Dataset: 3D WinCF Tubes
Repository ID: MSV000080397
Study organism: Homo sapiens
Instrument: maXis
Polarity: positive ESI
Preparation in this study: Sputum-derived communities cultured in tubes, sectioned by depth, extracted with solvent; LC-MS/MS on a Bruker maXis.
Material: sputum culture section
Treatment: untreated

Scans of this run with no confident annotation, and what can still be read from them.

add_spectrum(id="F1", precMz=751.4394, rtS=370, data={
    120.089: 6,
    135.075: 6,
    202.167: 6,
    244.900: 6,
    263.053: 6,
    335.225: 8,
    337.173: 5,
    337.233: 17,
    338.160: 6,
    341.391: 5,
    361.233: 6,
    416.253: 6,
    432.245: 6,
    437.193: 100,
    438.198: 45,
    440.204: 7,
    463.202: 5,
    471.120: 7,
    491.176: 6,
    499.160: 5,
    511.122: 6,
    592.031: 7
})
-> Unknown.

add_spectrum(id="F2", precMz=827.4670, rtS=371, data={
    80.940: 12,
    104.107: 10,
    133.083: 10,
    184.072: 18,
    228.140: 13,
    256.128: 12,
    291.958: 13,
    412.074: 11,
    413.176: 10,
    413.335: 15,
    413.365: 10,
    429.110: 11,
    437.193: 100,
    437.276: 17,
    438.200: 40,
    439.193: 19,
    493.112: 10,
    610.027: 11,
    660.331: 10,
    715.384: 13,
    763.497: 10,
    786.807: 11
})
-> By mass alone: 104.107 C5H14NO+.

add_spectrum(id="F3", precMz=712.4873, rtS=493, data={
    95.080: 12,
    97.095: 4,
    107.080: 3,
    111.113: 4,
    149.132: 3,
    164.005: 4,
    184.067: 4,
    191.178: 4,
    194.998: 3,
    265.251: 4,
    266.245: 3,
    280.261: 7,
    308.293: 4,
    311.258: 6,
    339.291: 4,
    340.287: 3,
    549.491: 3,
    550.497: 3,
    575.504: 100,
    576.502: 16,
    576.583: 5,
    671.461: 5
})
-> Best ion formula, uncertain: C37H72NNaO8P+. This spectrum alone may not be enough to confirm it.
Peak formulas, by exact mass: 311.258: C19H35O3+

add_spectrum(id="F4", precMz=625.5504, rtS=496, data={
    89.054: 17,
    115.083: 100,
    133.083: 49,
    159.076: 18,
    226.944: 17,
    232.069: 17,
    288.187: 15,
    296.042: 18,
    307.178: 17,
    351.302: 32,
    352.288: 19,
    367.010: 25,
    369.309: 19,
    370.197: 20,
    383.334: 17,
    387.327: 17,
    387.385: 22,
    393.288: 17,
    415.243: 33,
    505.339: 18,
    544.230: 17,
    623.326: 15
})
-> Best ion formula, uncertain: C37H73N2O5+.

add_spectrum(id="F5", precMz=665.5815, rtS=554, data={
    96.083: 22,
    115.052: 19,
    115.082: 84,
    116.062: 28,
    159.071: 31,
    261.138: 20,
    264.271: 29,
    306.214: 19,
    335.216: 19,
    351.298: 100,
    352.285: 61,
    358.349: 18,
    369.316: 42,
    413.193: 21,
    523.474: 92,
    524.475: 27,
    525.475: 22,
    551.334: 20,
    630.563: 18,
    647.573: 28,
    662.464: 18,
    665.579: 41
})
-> Best ion formula, uncertain: C40H77N2O5+.

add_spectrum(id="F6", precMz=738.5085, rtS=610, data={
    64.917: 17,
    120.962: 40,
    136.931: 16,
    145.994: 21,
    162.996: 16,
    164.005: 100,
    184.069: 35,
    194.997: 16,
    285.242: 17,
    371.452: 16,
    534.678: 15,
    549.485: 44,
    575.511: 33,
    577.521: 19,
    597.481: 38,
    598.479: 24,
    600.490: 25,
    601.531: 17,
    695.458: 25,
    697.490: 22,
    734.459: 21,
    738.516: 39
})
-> Best ion formula, uncertain: C39H74NNaO8P+. This scan alone may not settle the call.
Peak formulas, by exact mass: 285.242: C17H33O3+; 577.521: C37H69O4+; 597.481: C37H66NaO4+; 601.531: C36H74O4P+; 695.458: C37H69NaO8P+ (C2H5N lost)

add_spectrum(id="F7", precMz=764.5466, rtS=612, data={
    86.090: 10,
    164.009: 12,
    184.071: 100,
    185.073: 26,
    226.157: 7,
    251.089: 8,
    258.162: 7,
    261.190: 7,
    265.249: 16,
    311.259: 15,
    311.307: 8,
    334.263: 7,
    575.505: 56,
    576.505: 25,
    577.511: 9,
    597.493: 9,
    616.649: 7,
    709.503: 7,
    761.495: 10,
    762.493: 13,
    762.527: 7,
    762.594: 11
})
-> Best ion formula, uncertain: C40H79NO10P+.

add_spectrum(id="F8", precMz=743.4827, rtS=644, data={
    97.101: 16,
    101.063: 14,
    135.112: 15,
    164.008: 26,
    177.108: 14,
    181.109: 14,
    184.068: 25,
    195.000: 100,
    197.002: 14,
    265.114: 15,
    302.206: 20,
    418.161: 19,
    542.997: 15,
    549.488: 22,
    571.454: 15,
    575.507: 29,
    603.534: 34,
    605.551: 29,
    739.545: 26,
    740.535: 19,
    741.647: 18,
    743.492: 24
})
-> Best ion formula, uncertain: C38H73NaO10P+.
Peak formulas, by exact mass: 97.101: C7H13+; 603.534: C37H72NaO4+

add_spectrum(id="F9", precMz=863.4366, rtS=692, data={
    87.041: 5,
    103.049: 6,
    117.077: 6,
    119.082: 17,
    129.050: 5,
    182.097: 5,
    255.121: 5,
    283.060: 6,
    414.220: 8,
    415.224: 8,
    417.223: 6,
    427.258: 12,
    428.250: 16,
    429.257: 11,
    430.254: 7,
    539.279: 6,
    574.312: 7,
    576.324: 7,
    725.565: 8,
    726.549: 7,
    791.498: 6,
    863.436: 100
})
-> By mass alone: 103.049 C3H7N2O2+.
